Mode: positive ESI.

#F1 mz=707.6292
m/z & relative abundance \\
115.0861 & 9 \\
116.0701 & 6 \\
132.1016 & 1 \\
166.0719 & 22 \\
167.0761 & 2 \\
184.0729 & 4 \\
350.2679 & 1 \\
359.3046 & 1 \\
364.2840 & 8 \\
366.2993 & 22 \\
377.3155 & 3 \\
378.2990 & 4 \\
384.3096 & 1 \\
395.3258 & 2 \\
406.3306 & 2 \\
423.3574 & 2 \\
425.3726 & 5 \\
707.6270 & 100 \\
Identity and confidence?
Tentative composition C43H83N2O5+. Retention 20.1 min.
Structure candidates for C43H82N2O5 [M+H]+, most likely first: 41% CCCCCCCCC=CCCCCCCCC(=O)OC(CCCCCCCCCCC)CCCCCCCC(=O)NC(CCCN)C(=O)O; 5% CCCCCCCCC=CC(CCCCCCC(=O)NC(CCCN)C(=O)O)OC(=O)CCCCCCCCCCCCCCCCCCC; 54% not listed
Annotated peaks: m/z 115.0861 C5H11N2O+; m/z 116.0701 C5H10NO2+; m/z 132.1016 C6H14NO2+; m/z 184.0729 C9H12O4+•; m/z 364.2840 C22H38NO3+; m/z 366.2993 C22H40NO3+; m/z 377.3155 C23H41N2O2+; m/z 378.2990 C23H40NO3+; m/z 384.3096 C22H42NO4+; m/z 395.3258 C23H43N2O3+; m/z 406.3306 C25H44NO3+; m/z 423.3574 C25H47N2O3+; m/z 425.3726 C25H49N2O3+; m/z 707.6270 precursor

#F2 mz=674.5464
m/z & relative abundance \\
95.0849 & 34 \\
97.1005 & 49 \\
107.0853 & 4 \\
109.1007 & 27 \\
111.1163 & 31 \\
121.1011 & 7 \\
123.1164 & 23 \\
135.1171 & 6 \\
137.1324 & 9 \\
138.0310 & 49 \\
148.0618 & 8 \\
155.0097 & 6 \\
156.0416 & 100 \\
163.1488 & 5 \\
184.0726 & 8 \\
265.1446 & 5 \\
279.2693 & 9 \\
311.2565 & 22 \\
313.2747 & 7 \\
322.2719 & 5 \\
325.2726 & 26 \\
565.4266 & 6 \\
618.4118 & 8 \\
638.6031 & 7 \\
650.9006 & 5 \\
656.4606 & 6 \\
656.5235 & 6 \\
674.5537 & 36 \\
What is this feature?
Ion C38H77NO6P+, likely [M+H]+ of C38H76NO6P; structure open. Retention 20.3 min.
Annotated peaks: m/z 95.0849 C7H11+; m/z 97.1005 C7H13+; m/z 107.0853 C8H11+; m/z 109.1007 C8H13+; m/z 111.1163 C8H15+; m/z 121.1011 C9H13+; m/z 123.1164 C9H15+; m/z 135.1171 C10H15+; m/z 137.1324 C10H17+; m/z 138.0310 C3H9NO3P+; m/z 155.0097 C3H8O5P+; m/z 156.0416 C3H11NO4P+; m/z 184.0726 C5H15NO4P+; m/z 311.2565 C19H35O3+; m/z 322.2719 C20H36NO2+; m/z 325.2726 C20H37O3+; m/z 674.5537 precursor

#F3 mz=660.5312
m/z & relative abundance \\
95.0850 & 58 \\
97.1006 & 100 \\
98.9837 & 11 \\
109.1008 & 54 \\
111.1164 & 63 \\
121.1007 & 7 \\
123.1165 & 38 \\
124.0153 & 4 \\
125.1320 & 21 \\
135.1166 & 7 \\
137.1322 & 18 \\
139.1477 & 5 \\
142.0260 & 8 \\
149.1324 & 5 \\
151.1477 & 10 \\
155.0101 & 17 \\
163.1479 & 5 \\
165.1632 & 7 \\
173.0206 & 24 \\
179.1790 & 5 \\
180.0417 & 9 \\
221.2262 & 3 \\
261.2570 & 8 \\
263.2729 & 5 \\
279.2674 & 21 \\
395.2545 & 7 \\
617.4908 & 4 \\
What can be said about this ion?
Tentative composition C37H75NO6P+. Class: Glycerophospholipids. Retention 20.3 min.
Annotated peaks: m/z 95.0850 C7H11+; m/z 97.1006 C7H13+; m/z 98.9837 H4O4P+; m/z 109.1008 C8H13+; m/z 111.1164 C8H15+; m/z 121.1007 C9H13+; m/z 123.1165 C9H15+; m/z 125.1320 C9H17+; m/z 135.1166 C10H15+; m/z 137.1322 C10H17+; m/z 139.1477 C10H19+; m/z 142.0260 C2H9NO4P+; m/z 149.1324 C11H17+; m/z 151.1477 C11H19+; m/z 155.0101 C3H8O5P+; m/z 163.1479 C12H19+; m/z 165.1632 C12H21+; m/z 173.0206 C3H10O6P+; m/z 179.1790 C13H23+; m/z 180.0417 C5H11NO4P+; m/z 261.2570 C19H33+; m/z 263.2729 C19H35+; m/z 279.2674 C19H35O+; m/z 395.2545 C19H40O6P+; m/z 617.4908 C35H70O6P+ (C2H5N lost)

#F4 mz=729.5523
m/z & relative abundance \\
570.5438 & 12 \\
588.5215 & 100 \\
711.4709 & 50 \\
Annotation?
A weak lead: PE-Cer 38:3;O3, C40H77N2O7P, [M+H]+. This scan alone may not settle the call. Retention 20.1 min.
Annotated peaks: m/z 570.5438 C35H72NO4+

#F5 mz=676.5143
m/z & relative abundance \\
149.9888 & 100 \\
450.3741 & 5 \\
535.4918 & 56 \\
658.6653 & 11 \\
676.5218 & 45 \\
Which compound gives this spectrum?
Likely inorganic or metal-containing ion. This scan alone may not settle the call. Retention 20.5 min.

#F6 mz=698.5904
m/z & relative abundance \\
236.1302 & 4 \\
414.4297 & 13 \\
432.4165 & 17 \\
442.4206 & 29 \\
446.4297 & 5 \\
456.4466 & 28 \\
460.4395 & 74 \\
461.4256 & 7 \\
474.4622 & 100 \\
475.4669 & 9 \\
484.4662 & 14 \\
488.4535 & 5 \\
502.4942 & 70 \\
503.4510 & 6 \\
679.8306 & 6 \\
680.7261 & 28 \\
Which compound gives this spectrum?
The ion is C41H80NO7+. This scan alone may not settle the call. Retention 20.3 min.

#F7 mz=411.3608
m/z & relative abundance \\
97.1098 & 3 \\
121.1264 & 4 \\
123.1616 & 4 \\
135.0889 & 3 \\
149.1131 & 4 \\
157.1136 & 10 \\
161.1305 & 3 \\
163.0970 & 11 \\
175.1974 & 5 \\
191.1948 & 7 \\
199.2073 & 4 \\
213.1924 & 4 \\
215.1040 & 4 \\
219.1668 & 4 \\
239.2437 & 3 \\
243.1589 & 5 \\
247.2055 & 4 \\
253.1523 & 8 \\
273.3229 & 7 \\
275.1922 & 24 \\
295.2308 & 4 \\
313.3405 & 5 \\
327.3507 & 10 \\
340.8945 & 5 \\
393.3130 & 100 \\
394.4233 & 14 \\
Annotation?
Tentative composition C29H47O+. This scan alone may not settle the call. Retention 20.2 min.

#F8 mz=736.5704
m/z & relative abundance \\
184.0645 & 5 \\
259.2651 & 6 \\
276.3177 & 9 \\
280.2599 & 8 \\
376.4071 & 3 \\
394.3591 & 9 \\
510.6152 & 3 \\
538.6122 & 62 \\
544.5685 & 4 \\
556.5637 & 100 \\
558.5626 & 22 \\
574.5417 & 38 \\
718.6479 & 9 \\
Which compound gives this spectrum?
The ion is C43H78NO8+. This scan alone may not settle the call. Retention 19.8 min.

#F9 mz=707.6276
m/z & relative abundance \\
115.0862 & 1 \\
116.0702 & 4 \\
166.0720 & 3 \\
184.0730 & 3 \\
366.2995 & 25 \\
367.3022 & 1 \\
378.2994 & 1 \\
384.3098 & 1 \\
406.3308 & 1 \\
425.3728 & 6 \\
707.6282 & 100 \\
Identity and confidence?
Formula candidates: C43H83N2O5+ 0.75. Assuming C43H83N2O5+: fragment formulas: 425.3728 C25H49N2O3+, 406.3308 C25H44NO3+, 384.3098 C22H42NO4+, 378.2994 C23H40NO3+, 366.2995 C22H40NO3+, 116.0702 C5H10NO2+. Retention 20.0 min.

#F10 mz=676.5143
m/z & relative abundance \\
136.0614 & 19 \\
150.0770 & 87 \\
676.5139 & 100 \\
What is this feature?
Likely inorganic or metal-containing ion. This scan alone may not settle the call. Retention 20.5 min.

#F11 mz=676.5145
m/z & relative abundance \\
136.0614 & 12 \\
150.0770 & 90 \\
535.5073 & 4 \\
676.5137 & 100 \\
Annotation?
Likely inorganic or metal-containing ion. This scan alone may not settle the call. Retention 20.6 min.

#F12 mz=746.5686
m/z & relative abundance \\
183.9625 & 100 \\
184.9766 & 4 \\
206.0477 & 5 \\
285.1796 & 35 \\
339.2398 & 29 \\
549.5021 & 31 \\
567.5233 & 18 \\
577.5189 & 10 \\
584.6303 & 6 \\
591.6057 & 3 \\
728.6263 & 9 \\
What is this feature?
Tentative composition C41H81NO8P+. This scan alone may not settle the call. Retention 20.5 min.

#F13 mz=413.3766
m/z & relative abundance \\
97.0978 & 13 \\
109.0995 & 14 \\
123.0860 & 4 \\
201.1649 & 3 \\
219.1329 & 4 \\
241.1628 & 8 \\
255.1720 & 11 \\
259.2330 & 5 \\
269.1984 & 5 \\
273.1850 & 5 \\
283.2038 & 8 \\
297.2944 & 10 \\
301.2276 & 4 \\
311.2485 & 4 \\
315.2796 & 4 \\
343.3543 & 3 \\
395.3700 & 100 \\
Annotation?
Tentative composition C29H49O+. Retention 20.2 min.

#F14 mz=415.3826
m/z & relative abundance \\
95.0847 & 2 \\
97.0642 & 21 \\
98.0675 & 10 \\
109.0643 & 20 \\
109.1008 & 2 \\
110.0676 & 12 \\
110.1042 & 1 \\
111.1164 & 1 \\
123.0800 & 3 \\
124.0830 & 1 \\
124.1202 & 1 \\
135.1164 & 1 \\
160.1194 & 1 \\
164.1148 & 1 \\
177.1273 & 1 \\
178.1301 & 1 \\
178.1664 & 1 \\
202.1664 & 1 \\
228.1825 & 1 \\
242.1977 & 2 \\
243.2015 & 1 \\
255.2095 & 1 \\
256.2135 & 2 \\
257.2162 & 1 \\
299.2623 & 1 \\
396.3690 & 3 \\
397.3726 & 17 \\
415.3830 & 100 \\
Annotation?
Precursor loses H2O to 397.3726. Fragments with one fitting formula: 135.1164 C10H15+, 123.0800 C8H11O+, 111.1164 C8H15+, 109.1008 C8H13+, 109.0643 C7H9O+, 95.0847 C7H11+. Retention 20.3 min.

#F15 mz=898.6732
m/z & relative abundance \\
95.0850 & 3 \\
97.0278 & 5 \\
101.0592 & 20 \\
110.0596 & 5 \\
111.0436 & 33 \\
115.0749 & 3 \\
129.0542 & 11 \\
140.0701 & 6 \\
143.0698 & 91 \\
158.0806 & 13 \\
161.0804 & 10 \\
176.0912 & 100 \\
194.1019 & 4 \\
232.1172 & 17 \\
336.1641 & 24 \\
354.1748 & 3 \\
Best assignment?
Fragments with one fitting formula: 158.0806 C7H12NO3+, 143.0698 C7H11O3+, 140.0701 C7H10NO2+, 129.0542 C6H9O3+, 111.0436 C6H7O2+. Retention 20.6 min.

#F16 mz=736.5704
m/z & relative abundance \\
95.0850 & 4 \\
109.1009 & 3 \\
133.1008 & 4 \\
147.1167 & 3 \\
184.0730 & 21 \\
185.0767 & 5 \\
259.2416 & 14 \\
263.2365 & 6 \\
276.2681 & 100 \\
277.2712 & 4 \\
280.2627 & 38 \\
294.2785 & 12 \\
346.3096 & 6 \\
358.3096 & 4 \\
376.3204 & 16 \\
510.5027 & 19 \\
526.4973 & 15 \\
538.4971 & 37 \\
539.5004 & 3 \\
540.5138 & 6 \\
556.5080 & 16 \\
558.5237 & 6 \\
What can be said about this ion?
Ion C43H78NO8+, likely [M+H]+ of C43H77NO8; structure open. Retention 19.8 min.
Annotated peaks: m/z 133.1008 C10H13+; m/z 184.0730 C9H12O4+•; m/z 259.2416 C19H31+; m/z 263.2365 C18H31O+; m/z 276.2681 C19H34N+; m/z 280.2627 C18H34NO+; m/z 294.2785 C19H36NO+; m/z 346.3096 C23H40NO+; m/z 358.3096 C24H40NO+; m/z 376.3204 C24H42NO2+; m/z 510.5027 C36H64N+; m/z 526.4973 C36H64NO+; m/z 538.4971 C37H64NO+; m/z 540.5138 C37H66NO+; m/z 556.5080 C37H66NO2+; m/z 558.5237 C37H68NO2+

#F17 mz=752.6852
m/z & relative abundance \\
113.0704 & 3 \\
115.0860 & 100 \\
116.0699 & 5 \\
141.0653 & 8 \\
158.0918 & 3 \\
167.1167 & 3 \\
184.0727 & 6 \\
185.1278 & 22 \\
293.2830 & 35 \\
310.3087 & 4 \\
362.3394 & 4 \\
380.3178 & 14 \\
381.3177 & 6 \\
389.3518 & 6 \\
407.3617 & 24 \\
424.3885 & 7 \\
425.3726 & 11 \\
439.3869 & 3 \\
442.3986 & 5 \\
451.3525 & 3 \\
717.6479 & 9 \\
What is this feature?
Formula candidates: C45H90N3O5+ 0.43. Fragments with one fitting formula: 141.0653 C6H9N2O2+, 115.0860 C5H11N2O+. Retention 20.5 min.

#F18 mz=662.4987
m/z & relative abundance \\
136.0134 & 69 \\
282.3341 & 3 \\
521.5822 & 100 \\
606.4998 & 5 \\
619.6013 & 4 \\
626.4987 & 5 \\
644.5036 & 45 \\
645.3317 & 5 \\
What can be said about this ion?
Likely inorganic or metal-containing ion. This scan alone may not settle the call. Retention 20.0 min.

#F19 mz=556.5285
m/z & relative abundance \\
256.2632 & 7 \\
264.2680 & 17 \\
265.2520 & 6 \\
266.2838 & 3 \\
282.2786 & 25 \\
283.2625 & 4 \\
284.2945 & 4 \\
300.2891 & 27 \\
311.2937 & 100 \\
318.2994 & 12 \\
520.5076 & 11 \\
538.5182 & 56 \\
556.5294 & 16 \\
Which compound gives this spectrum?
Ion C34H70NO4+, likely [M+H]+ of C34H69NO4; structure open. Class: Sphingolipids. Retention 20.2 min.
Annotated peaks: m/z 256.2632 C16H34NO+; m/z 264.2680 C18H34N+; m/z 265.2520 C18H33O+; m/z 282.2786 C18H36NO+; m/z 284.2945 C18H38NO+; m/z 300.2891 C18H38NO2+; m/z 311.2937 C20H39O2+; m/z 318.2994 C18H40NO3+; m/z 520.5076 C34H66NO2+ (2 H2O lost); m/z 538.5182 C34H68NO3+ (H2O lost); m/z 556.5294 precursor

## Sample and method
Source given for the study: soil microbial community
MS platform: LTQ Orbitrap Velos Pro
Study design: Arid grassland soil was dried at 45 C for 7 days to simulate summer drought, then wet to 19% water content. The soil lipidome was profiled over the first 180 min after wet-up, compared with the dry soil at 0 min.
Time: 90 min after wet-up
Method: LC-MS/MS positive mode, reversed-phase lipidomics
Material: arid grassland soil
Treatment: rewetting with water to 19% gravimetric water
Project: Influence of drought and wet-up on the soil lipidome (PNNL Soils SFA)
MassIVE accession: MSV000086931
